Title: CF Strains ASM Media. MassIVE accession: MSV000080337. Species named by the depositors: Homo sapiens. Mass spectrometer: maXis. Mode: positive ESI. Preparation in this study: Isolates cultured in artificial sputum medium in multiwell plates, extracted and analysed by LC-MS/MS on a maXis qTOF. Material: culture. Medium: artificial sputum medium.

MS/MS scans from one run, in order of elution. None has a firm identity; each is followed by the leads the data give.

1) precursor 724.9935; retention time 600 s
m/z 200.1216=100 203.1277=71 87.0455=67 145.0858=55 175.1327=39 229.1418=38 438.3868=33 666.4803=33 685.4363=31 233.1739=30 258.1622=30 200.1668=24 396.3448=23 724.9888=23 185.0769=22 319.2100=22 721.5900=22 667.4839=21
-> Low-mass fragments fit 87.0455 C4H7O2+. No confident formula. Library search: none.

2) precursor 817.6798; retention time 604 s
m/z 184.0741=100[C5H15NO4P+] 264.2697=18[C18H34N+] 185.0791=12 634.6132=8[C41H80NO3+] 616.6030=8[C41H78NO2+] 604.6035=7[C40H78NO2+] 265.2721=6 796.6973=5 618.6152=5 617.6105=5 605.6130=5 796.6594=5 252.2719=4 370.3673=4[C23H48NO2+]
-> Tentative composition C46H94N2O7P+.

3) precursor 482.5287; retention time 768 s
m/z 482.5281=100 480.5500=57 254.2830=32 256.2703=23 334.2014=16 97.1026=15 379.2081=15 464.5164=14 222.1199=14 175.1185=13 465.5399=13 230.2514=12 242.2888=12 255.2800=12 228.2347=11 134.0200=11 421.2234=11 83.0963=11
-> Mass differences fit H2O to 464.5164. Low-mass fragments fit 97.1026 C7H13+. No confident formula. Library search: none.

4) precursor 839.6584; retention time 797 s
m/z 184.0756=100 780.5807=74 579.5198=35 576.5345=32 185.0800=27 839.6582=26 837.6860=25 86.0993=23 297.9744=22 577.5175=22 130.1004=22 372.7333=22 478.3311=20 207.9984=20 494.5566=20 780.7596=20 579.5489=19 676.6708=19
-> Tentative composition C46H93N2NaO7P+. This ion alone may not settle the call.
